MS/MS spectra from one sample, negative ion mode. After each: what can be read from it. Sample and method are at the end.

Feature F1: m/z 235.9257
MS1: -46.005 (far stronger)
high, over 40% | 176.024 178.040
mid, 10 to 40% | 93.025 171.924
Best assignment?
Reads as inorganic or metal-containing ion. A better scan would help confirm this. Elutes at 40.0 min. Collision energy 21.5.

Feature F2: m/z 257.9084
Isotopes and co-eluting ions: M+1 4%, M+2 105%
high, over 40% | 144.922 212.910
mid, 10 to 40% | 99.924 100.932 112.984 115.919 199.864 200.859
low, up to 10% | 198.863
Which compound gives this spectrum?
Reads as inorganic or metal-containing ion. Elutes at 40.0 min. Collision energy 21.5.

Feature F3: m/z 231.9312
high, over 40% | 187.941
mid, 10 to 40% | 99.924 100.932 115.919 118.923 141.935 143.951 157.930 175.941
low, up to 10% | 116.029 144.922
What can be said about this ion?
Reads as inorganic or metal-containing ion. Elutes at 40.0 min. Collision energy 21.5.

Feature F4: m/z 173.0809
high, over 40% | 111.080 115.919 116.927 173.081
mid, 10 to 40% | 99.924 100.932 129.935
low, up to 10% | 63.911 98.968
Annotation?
Reads as inorganic or metal-containing ion. Elutes at 40.0 min. Collision energy 21.5.

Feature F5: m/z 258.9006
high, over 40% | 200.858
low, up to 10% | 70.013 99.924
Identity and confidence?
Reads as inorganic or metal-containing ion. A better scan would help confirm this. Elutes at 40.0 min. Collision energy 21.5.

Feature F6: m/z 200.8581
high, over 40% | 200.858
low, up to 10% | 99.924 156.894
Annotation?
Reads as inorganic or metal-containing ion. A better scan would help confirm this. Elutes at 40.0 min. Collision energy 21.5.

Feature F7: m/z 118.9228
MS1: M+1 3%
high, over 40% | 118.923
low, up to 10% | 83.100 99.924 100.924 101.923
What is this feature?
Reads as inorganic or metal-containing ion. Elutes at 40.0 min. Collision energy 21.5.

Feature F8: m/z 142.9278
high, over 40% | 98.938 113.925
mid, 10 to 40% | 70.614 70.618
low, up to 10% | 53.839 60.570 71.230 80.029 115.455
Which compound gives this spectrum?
Reads as inorganic or metal-containing ion. A better scan would help confirm this. Elutes at 40.0 min. Collision energy 21.5.

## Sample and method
Source: Solanum lycopersicum
Acquired on: Thermo Q Exactive Plus Orbitrap
Study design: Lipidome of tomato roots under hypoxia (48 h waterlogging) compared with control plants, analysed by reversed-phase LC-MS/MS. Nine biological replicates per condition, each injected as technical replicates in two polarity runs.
Material: roots
Strain: Moneymaker
Method: C30 reversed phase, negative mode
Treatment: hypoxia (48 h waterlogging)
Extract: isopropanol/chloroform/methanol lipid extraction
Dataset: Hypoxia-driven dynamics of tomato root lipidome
